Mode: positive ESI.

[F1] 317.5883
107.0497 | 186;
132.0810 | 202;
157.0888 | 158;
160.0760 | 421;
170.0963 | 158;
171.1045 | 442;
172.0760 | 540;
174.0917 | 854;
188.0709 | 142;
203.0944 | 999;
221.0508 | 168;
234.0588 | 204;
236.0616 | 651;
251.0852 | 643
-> By mass alone: 107.0497 C7H7O+. Formula: undetermined. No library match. It comes off at 1650 s.

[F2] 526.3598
55.0551 | 352 [C4H7+];
57.0707 | 490 [C4H9+];
83.0862 | 264 [C6H11+];
89.0604 | 426 [C4H9O2+];
99.0448 | 253 [C5H7O2+];
101.0967 | 999 [C6H13O+];
123.0813 | 185 [C8H11O+];
170.0963 | 192;
174.0916 | 517;
186.0915 | 139 [C12H12NO+];
189.1491 | 324 [C10H21O3+];
199.1692 | 216;
234.0587 | 197;
362.1570 | 273
-> Best ion formula, uncertain: C25H52NO10+. It comes off at 1650 s.

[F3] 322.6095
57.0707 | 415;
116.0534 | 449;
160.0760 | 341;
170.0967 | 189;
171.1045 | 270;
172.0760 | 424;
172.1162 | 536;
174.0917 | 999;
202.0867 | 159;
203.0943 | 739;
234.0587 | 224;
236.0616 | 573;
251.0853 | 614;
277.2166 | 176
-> By mass alone: 57.0707 C4H9+. Formula: undetermined. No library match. It comes off at 1651 s.

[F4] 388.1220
110.0718 | 174;
132.0811 | 125 [C9H10N+];
160.0759 | 260 [C10H10NO+];
170.0968 | 439;
171.1045 | 999;
172.1078 | 114;
174.0916 | 898;
175.0975 | 188;
186.0916 | 211 [C12H12NO+];
203.0944 | 921 [C12H13NO2+•];
204.0977 | 151;
234.0590 | 140 [C12H12NO2S+];
370.1111 | 844 [C20H20NO4S+ (H2O lost)];
371.1144 | 147
-> Best ion formula, uncertain: C20H22NO5S+. This ion alone may not settle the call. It comes off at 1651 s.

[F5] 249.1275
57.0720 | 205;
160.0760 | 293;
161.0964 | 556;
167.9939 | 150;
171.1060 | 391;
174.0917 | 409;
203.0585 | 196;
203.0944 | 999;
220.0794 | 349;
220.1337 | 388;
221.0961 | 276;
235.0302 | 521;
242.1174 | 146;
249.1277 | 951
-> Losses from the precursor: C2H4 to 221.0961. Formula: undetermined. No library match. It comes off at 1652 s.

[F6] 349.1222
57.0707 | 303 [C4H9+];
70.0659 | 389 [C4H8N+];
85.1019 | 157 [C6H13+];
88.0222 | 248 [C3H6NS+];
95.0862 | 218 [C7H11+];
109.1017 | 179 [C8H13+];
119.0860 | 499 [C9H11+];
170.0968 | 238;
172.0760 | 310 [C11H10NO+];
174.0917 | 999;
186.0916 | 168 [C12H12NO+];
202.0867 | 238 [C12H12NO2+];
234.0588 | 326 [C12H12NO2S+];
257.2113 | 270
-> [M+H]+ of C17H20N2O4S; best candidate, uncertain: CN(C)c1cccc2c(S(=O)(=O)N3CCCC3C(=O)O)cccc12. Class: Naphthalenes. It comes off at 1652 s.
Structure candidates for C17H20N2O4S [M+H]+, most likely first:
0.54 CN(C)c1cccc2c(S(=O)(=O)N3CCCC3C(=O)O)cccc12
0.46 none of these

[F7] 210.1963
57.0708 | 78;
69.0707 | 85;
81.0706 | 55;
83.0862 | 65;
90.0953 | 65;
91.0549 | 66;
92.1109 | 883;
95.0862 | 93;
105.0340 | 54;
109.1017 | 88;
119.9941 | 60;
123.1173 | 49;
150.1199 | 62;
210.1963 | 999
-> By mass alone: 123.1173 C9H15+, 109.1017 C8H13+, 95.0862 C7H11+, 83.0862 C6H11+, 81.0706 C6H9+, 69.0707 C5H9+, 57.0708 C4H9+. Formula: undetermined. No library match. It comes off at 1652 s.

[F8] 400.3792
57.0707 | 44 [C4H9+];
109.1018 | 41 [C8H13+];
135.0808 | 44 [C9H11O+];
171.1035 | 34;
172.0758 | 35;
174.0917 | 98;
175.0955 | 31;
191.1069 | 53;
203.0937 | 32;
296.2953 | 49 [C19H38NO+];
297.2988 | 39;
311.2950 | 999 [C20H39O2+ (C4H11NO lost)];
312.2984 | 146;
400.3791 | 148 [C24H50NO3+ precursor]
-> Best ion formula, uncertain: C24H50NO3+. This spectrum alone may not be enough to confirm it. It comes off at 1653 s.

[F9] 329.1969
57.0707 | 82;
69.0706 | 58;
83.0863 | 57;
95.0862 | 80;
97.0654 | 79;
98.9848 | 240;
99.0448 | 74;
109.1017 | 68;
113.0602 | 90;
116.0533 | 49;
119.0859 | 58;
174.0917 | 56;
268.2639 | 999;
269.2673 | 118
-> By mass alone: 119.0859 C9H11+, 113.0602 C6H9O2+, 109.1017 C8H13+, 99.0448 C5H7O2+, 97.0654 C6H9O+, 95.0862 C7H11+, 83.0863 C6H11+, 69.0706 C5H9+, 57.0707 C4H9+. Formula: undetermined. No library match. It comes off at 1653 s.

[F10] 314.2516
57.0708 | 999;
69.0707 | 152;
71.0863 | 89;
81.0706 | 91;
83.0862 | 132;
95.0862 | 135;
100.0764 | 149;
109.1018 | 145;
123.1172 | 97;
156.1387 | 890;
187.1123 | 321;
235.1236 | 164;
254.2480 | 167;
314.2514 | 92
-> By mass alone: 123.1172 C9H15+, 109.1018 C8H13+, 100.0764 C5H10NO+, 95.0862 C7H11+, 83.0862 C6H11+, 81.0706 C6H9+, 71.0863 C5H11+, 69.0707 C5H9+, 57.0708 C4H9+. Formula: undetermined. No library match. It comes off at 1653 s.

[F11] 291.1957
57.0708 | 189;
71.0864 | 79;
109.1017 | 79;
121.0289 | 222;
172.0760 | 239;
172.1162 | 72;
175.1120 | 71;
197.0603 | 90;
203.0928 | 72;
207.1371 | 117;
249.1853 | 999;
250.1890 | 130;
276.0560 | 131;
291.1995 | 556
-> Losses from the precursor: C2H2O to 249.1853. By mass alone: 109.1017 C8H13+, 71.0864 C5H11+, 57.0708 C4H9+. Formula candidates: C18H27O3+ 0.43. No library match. It comes off at 1653 s.

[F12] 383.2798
57.0708 | 304 [C4H9+];
69.0707 | 223 [C5H9+];
95.0863 | 298 [C7H11+];
109.1017 | 574 [C8H13+];
119.0860 | 318 [C9H11+];
137.0965 | 349 [C9H13O+];
155.1070 | 198 [C9H15O2+];
170.0967 | 372;
171.1041 | 197;
172.0761 | 228;
174.0917 | 999;
202.0686 | 609;
202.0868 | 245;
234.0588 | 216
-> Best ion formula, uncertain: C22H39O5+. It comes off at 1654 s.

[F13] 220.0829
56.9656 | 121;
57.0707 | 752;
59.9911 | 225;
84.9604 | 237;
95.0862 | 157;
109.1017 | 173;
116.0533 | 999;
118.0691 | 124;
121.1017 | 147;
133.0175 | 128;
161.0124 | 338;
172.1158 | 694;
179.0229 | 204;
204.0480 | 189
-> By mass alone: 57.0707 C4H9+. Formula candidates: C9H18NOS2+ 0.36. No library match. It comes off at 1654 s.

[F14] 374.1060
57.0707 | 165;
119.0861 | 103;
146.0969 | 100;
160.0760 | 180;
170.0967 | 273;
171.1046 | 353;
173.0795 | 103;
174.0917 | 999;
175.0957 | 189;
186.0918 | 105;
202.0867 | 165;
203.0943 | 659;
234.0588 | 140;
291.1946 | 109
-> By mass alone: 146.0969 C10H12N+, 119.0861 C9H11+, 57.0707 C4H9+. Formula: undetermined. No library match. It comes off at 1654 s.

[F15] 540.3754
55.0552 | 109 [C4H7+];
57.0707 | 165 [C4H9+];
83.0863 | 112 [C6H11+];
89.0604 | 402 [C4H9O2+];
101.0967 | 327 [C6H13O+];
133.0862 | 150 [C6H13O3+];
145.1226 | 161 [C8H17O2+];
151.0968 | 182 [C6H15O4+];
155.0706 | 999 [C8H11O3+];
157.0863 | 287 [C8H13O3+];
173.0812 | 355 [C8H13O4+];
207.1594 | 527 [C10H23O4+];
261.1335 | 637 [C12H21O6+];
361.2228 | 116
-> Tentatively bis[2-[2-(2-butoxyethoxy)ethoxy]ethyl] hexanedioate, CCCCOCCOCCOCCOC(=O)CCCCC(=O)OCCOCCOCCOCCCC or a related isomer (C26H50O10, [M+NH4]+). It comes off at 1655 s.
Structure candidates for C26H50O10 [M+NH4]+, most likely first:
0.29 bis[2-[2-(2-butoxyethoxy)ethoxy]ethyl] hexanedioate, CCCCOCCOCCOCCOC(=O)CCCCC(=O)OCCOCCOCCOCCCC
0.71 none of these

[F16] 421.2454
57.0707 | 999 [C4H9+];
170.0968 | 179;
171.1044 | 51;
174.0916 | 175;
202.0865 | 39;
234.0589 | 114;
236.1276 | 28;
252.0686 | 102;
253.1293 | 31;
291.1170 | 112;
291.1945 | 377 [C16H25N3O2+•];
292.1970 | 58;
375.2520 | 84;
376.2599 | 66
-> C21H33N4O5+; most likely C21H32N4O5 as [M+H]+. No structure assigned. It comes off at 1655 s.
Structure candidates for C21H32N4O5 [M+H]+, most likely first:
0.20 CC(C)(C)C(=O)Nc1cc(NC(=O)C(C)(C)C)c([N+](=O)[O-])cc1NC(=O)C(C)(C)C (in silico)
0.80 none of these

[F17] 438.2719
57.0707 | 999 [C4H9+];
130.0658 | 57 [C9H8N+];
159.0919 | 97 [C10H11N2+];
170.0970 | 70;
174.0916 | 101;
199.1695 | 43 [C12H23O2+];
203.0819 | 49 [C11H11N2O2+];
235.1202 | 52 [C11H15N4O2+];
236.1265 | 44;
291.1946 | 483 [C16H25N3O2+•];
292.1972 | 45;
337.1879 | 59 [C16H25N4O4+];
375.2526 | 163;
376.2560 | 33
-> C21H36N5O5+; most likely C21H32N4O5 as [M+NH4]+. No structure assigned. Class: Benzene and substituted derivatives. It comes off at 1655 s.
Structure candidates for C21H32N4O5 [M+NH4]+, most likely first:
0.13 CC(C)(C)C(=O)Nc1cc(NC(=O)C(C)(C)C)c([N+](=O)[O-])cc1NC(=O)C(C)(C)C (in silico)
0.87 none of these

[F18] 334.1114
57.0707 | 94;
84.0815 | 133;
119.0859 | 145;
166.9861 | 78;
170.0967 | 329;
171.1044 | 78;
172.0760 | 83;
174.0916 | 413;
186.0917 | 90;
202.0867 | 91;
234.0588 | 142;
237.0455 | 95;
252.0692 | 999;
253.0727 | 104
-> Probably not a sample metabolite as such: calcium adduct ion, CaC11H24N3O4S+. It comes off at 1655 s.

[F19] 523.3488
55.0550 | 107 [C4H7+];
57.0707 | 203 [C4H9+];
83.0863 | 113 [C6H11+];
89.0604 | 414 [C4H9O2+];
101.0967 | 232 [C6H13O+];
111.0445 | 83 [C6H7O2+];
133.0863 | 105 [C6H13O3+];
151.0967 | 123 [C6H15O4+];
155.0705 | 999 [C8H11O3+];
157.0863 | 203 [C8H13O3+];
173.0812 | 279 [C8H13O4+];
207.1595 | 139 [C10H23O4+];
217.1073 | 86 [C10H17O5+];
261.1334 | 215
-> Tentatively bis[2-[2-(2-butoxyethoxy)ethoxy]ethyl] hexanedioate, CCCCOCCOCCOCCOC(=O)CCCCC(=O)OCCOCCOCCOCCCC or a related isomer (C26H50O10, [M+H]+). Class: Organooxygen compounds. It comes off at 1655 s.
Structure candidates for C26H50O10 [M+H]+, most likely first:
0.44 bis[2-[2-(2-butoxyethoxy)ethoxy]ethyl] hexanedioate, CCCCOCCOCCOCCOC(=O)CCCCC(=O)OCCOCCOCCOCCCC
0.56 none of these

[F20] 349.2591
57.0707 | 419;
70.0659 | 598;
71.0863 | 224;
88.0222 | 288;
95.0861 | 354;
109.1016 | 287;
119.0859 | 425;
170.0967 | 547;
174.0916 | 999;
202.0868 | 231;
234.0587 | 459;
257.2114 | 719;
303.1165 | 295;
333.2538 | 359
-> By mass alone: 119.0859 C9H11+, 109.1016 C8H13+, 95.0861 C7H11+, 71.0863 C5H11+, 70.0659 C4H8N+, 57.0707 C4H9+. Possible markers: 70.0659 (proline immonium). Formula: undetermined. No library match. It comes off at 1655 s.

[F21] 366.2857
57.0707 | 297 [C4H9+];
75.0448 | 161 [C3H7O2+];
95.0862 | 252 [C7H11+];
109.1017 | 265 [C8H13+];
116.0534 | 176;
119.0860 | 330 [C9H11+];
172.0761 | 202;
172.1160 | 469;
173.0797 | 165;
174.0916 | 350;
175.0950 | 201;
183.1742 | 291;
199.1695 | 192 [C12H23O2+];
257.2114 | 999 [C15H29O3+]
-> Tentatively [3-(2,3-dihydroxypropoxy)-2-hydroxypropyl] dodecanoate, CCCCCCCCCCCC(=O)OCC(O)COCC(O)CO or a related isomer (C18H36O6, [M+NH4]+). Class: Glycerolipids. It comes off at 1655 s.

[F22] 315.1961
57.0708 | 268 [C4H9+];
88.0222 | 118;
95.0863 | 57 [C7H11+];
109.1017 | 51 [C8H13+];
139.1120 | 78 [C9H15O+];
156.1386 | 201;
187.1122 | 999 [C13H15O+];
188.1155 | 104;
199.1120 | 53 [C14H15O+];
227.1439 | 71 [C16H19O+ (C4H8O2 lost)];
254.2479 | 86;
269.1903 | 133 [C19H25O+ (CH2O2 lost)];
274.0900 | 129;
315.1964 | 611 [C20H27O3+ precursor]
-> Tentatively CC(C)c1ccc2c(c1)C(=O)CC1C(C)(C(=O)O)CCCC21C or a related isomer (C20H26O3, [M+H]+). It comes off at 1656 s.
Structure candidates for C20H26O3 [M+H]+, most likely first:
0.43 CC(C)c1ccc2c(c1)C(=O)CC1C(C)(C(=O)O)CCCC21C
0.57 none of these

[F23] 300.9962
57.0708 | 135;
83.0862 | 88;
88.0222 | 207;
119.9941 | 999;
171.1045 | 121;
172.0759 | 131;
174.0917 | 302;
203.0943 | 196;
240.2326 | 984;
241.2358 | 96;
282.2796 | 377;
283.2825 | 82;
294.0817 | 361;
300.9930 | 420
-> By mass alone: 83.0862 C6H11+, 57.0708 C4H9+. Formula: undetermined. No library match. It comes off at 1656 s.

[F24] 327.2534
57.0707 | 383 [C4H9+];
69.0707 | 467 [C5H9+];
71.0863 | 210 [C5H11+];
83.0862 | 294 [C6H11+];
95.0861 | 250 [C7H11+];
97.1018 | 423 [C7H13+];
98.9848 | 999;
109.1016 | 245 [C8H13+];
111.1173 | 222 [C8H15+];
123.1172 | 202 [C9H15+];
155.1069 | 348 [C9H15O2+];
172.0760 | 516;
174.0916 | 319;
312.0904 | 194
-> C19H35O4+; most likely C19H34O4 as [M+H]+. No structure assigned. It comes off at 1656 s.

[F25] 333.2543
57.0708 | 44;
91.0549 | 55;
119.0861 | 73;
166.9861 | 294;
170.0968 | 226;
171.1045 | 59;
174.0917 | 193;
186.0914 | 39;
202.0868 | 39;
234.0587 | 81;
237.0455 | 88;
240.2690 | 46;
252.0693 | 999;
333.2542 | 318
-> By mass alone: 119.0861 C9H11+, 91.0549 C7H7+. Formula: undetermined. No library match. It comes off at 1657 s.

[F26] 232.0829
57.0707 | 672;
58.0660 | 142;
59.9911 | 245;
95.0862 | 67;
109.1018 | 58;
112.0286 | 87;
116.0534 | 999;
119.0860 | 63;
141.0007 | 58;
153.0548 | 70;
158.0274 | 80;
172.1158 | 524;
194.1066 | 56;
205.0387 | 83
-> Formula candidates: C10H18NOS2+ 0.66. Top candidate: [M+H]+ of C10H17NOS2. Under C10H18NOS2+: assigned ions: 172.1158 C9H18NS+, 119.0860 C9H11+, 116.0534 C5H10NS+, 109.1018 C8H13+, 95.0862 C7H11+, 59.9911 CH2NS+, 58.0660 C3H8N+, 57.0707 C4H9+. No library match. It comes off at 1657 s.

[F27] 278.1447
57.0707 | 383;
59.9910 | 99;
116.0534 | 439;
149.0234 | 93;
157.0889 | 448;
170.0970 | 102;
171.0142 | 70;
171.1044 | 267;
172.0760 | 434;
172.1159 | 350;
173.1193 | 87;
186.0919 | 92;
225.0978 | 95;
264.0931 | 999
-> By mass alone: 57.0707 C4H9+. Formula: undetermined. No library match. It comes off at 1657 s.

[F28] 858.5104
81.0705 | 67 [C6H9+];
83.0863 | 55 [C6H11+];
95.0863 | 83 [C7H11+];
235.1192 | 236;
236.1269 | 94 [C9H14N7O+];
291.1947 | 999 [C14H23N6O+];
292.1983 | 119;
319.1770 | 403;
320.1838 | 153;
337.1878 | 555;
338.1901 | 53;
375.2523 | 572;
376.2554 | 73;
421.2448 | 81 [C20H37O9+]
-> C42H68N9O10+; most likely C21H32N4O5 as [2M+NH4]+. No structure assigned. This ion alone may not settle the call. It comes off at 1658 s.

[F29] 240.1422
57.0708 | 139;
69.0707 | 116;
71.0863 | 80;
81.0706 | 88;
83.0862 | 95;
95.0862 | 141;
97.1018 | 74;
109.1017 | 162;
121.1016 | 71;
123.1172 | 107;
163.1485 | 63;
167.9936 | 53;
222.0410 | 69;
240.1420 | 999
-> Formula candidates: C13H22NOS+ 0.85. Top candidate: [M+H]+ of C13H21NOS. Under C13H22NOS+: assigned ions: 163.1485 C12H19+, 123.1172 C9H15+, 121.1016 C9H13+, 109.1017 C8H13+, 97.1018 C7H13+, 95.0862 C7H11+, 83.0862 C6H11+, 81.0706 C6H9+, 71.0863 C5H11+, 69.0707 C5H9+, 57.0708 C4H9+. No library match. It comes off at 1658 s.

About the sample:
Source given for the study: environmental samples
Study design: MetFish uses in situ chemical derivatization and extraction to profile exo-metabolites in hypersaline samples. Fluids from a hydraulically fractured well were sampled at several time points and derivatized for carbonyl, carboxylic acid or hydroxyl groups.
Run details: method: amino acid targeted analysis; material: fracking fluid
Data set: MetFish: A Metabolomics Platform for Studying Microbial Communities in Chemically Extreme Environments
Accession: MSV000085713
